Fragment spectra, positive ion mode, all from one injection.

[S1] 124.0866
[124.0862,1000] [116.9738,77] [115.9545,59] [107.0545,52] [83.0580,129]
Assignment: Best ion formula, uncertain: C6H10N3+. Retention 421 s.

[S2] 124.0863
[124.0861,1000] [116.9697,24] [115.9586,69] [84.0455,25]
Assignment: Best ion formula, uncertain: C6H10N3+. Retention 425 s.

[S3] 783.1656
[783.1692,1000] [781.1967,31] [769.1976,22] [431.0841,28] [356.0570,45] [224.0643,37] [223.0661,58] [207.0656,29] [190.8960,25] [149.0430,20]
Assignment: Likely siloxane background ion. A better scan would help confirm this. Retention 450 s.

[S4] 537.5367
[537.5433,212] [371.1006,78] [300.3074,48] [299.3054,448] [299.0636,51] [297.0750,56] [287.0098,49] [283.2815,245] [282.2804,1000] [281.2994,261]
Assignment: [M+H]+ of C34H68N2O2; a weak lead is N-[2-(hexadecanoylamino)ethyl]hexadecanamide, CCCCCCCCCCCCCCCC(=O)NCCNC(=O)CCCCCCCCCCCCCCC or something close to it. A better scan would help confirm this. Retention 451 s.
Chance of each structure for C34H68N2O2 [M+H]+: N-[2-(hexadecanoylamino)ethyl]hexadecanamide, CCCCCCCCCCCCCCCC(=O)NCCNC(=O)CCCCCCCCCCCCCCC: 0.63; none of these: 0.37
Assigned peaks: 299.3054 C18H39N2O+; 282.2804 C18H36NO+

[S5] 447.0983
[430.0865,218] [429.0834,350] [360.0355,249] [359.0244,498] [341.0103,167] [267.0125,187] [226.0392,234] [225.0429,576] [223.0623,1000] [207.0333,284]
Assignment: Likely siloxane background ion. A better scan would help confirm this. Retention 413 s.

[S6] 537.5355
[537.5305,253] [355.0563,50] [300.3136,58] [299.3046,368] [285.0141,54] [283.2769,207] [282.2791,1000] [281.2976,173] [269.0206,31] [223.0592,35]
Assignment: [M+H]+ of C34H68N2O2; a weak lead is N-[2-(hexadecanoylamino)ethyl]hexadecanamide, CCCCCCCCCCCCCCCC(=O)NCCNC(=O)CCCCCCCCCCCCCCC or something close to it. Likely class: Fatty Acyls. A better scan would help confirm this. Retention 448 s.
Chance of each structure for C34H68N2O2 [M+H]+: N-[2-(hexadecanoylamino)ethyl]hexadecanamide, CCCCCCCCCCCCCCCC(=O)NCCNC(=O)CCCCCCCCCCCCCCC: 0.63; none of these: 0.37
Assigned peaks: 537.5305 precursor; 299.3046 C18H39N2O+; 282.2791 C18H36NO+

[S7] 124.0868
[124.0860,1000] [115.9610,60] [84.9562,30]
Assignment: Best ion formula, uncertain: C6H10N3+. Retention 408 s.

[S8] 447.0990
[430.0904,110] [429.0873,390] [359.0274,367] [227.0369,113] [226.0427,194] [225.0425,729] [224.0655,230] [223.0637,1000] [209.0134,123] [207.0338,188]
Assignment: Likely siloxane background ion. Retention 411 s.

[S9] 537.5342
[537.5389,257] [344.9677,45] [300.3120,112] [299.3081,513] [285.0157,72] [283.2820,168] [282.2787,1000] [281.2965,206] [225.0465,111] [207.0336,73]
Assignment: [M+H]+ of C34H68N2O2; a weak lead is N-[2-(hexadecanoylamino)ethyl]hexadecanamide, CCCCCCCCCCCCCCCC(=O)NCCNC(=O)CCCCCCCCCCCCCCC or something close to it. Likely class: Fatty Acyls. A better scan would help confirm this. Retention 449 s.
Chance of each structure for C34H68N2O2 [M+H]+: N-[2-(hexadecanoylamino)ethyl]hexadecanamide, CCCCCCCCCCCCCCCC(=O)NCCNC(=O)CCCCCCCCCCCCCCC: 0.63; none of these: 0.37
Assigned peaks: 537.5389 precursor; 282.2787 C18H36NO+; 281.2965 C18H37N2+

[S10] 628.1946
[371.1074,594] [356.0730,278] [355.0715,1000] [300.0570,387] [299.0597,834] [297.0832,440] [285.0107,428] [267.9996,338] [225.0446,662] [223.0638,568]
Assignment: Likely siloxane background ion. A better scan would help confirm this. Retention 448 s.

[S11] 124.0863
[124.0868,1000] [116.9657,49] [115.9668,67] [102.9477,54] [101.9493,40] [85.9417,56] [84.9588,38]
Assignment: The ion is C6H10N3+. A better scan would help confirm this. Retention 424 s.

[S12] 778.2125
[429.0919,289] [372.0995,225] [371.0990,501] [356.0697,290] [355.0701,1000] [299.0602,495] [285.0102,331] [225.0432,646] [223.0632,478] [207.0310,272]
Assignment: Likely siloxane background ion. Retention 455 s.

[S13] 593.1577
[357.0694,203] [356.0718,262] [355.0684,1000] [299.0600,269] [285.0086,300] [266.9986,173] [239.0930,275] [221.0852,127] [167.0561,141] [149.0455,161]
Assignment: Likely siloxane background ion. Retention 442 s.

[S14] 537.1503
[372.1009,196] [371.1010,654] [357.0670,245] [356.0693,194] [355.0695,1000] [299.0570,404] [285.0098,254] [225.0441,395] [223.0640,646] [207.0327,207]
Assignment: Likely siloxane background ion. Retention 405 s.

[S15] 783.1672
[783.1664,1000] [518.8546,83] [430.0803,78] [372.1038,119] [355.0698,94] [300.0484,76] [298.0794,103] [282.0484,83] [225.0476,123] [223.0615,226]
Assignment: Likely siloxane background ion. A better scan would help confirm this. Retention 448 s.

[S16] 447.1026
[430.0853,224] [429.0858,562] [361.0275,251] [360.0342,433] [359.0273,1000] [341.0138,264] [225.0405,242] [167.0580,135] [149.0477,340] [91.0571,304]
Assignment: Likely siloxane background ion. Retention 415 s.

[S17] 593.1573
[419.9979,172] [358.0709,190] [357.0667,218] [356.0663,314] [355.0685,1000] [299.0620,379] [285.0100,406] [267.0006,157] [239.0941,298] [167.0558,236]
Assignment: Likely siloxane background ion. Retention 443 s.

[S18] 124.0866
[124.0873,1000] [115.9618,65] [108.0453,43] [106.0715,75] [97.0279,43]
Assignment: The ion is C6H10N3+. A better scan would help confirm this. Retention 397 s.

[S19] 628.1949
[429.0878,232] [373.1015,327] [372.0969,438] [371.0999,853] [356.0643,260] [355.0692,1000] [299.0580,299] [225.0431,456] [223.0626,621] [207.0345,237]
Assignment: Likely siloxane background ion. A better scan would help confirm this. Retention 449 s.

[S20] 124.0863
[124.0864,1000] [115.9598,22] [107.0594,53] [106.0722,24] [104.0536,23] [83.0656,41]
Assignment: Likely formula C6H9N3 ([M+H]+, ion C6H10N3+). Retention 428 s.

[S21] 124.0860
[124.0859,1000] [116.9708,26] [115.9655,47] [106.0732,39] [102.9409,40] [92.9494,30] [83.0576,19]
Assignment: The ion is C6H10N3+. A better scan would help confirm this. Retention 427 s.

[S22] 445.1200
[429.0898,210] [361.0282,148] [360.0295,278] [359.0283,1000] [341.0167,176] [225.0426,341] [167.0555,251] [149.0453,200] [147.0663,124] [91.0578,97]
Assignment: Likely siloxane background ion. Retention 442 s.

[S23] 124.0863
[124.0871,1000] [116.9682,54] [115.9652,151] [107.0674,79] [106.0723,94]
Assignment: Best ion formula, uncertain: C6H10N3+. Retention 395 s.

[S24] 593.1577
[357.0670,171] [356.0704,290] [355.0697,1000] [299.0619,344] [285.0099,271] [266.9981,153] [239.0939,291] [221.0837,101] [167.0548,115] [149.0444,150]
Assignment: Likely siloxane background ion. Retention 442 s.

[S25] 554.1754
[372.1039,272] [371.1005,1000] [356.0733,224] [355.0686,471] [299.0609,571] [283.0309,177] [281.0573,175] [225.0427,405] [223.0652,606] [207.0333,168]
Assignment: Likely siloxane background ion. Retention 404 s.

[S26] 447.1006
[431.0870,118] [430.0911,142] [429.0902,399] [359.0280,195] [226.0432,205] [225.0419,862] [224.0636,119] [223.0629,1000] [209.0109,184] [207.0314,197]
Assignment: Likely siloxane background ion. A better scan would help confirm this. Retention 412 s.

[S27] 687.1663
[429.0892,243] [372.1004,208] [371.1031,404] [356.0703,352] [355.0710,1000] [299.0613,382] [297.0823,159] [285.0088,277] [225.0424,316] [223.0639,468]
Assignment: Likely siloxane background ion. Retention 421 s.

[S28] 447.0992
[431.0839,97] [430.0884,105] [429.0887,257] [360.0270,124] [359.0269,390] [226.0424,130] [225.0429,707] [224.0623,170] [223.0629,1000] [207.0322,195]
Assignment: Likely siloxane background ion. Retention 410 s.

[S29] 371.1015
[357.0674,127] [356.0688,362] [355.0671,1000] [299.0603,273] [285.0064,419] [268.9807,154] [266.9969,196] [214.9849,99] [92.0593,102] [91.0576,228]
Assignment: Likely siloxane background ion. Retention 398 s.

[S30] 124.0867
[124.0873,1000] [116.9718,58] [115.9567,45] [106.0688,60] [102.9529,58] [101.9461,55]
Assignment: Best ion formula, uncertain: C6H10N3+. Retention 434 s.

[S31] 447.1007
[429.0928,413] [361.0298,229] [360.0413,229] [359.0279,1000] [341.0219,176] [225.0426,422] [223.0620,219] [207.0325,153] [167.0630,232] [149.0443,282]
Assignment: Likely siloxane background ion. A better scan would help confirm this. Retention 416 s.

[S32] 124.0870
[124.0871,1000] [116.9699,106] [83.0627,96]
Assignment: The ion is C6H10N3+. A better scan would help confirm this. Retention 412 s.

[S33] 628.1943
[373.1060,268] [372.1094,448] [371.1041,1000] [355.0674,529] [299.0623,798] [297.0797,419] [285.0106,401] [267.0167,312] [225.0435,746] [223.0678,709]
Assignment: Likely siloxane background ion. A better scan would help confirm this. Retention 449 s.

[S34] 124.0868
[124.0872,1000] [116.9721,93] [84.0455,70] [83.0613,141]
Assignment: Best ion formula, uncertain: C6H10N3+. Retention 430 s.

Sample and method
Mass spectrometer: maXis
Method: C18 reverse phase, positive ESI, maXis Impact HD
Run type: blank
Title: HMP cultures full set
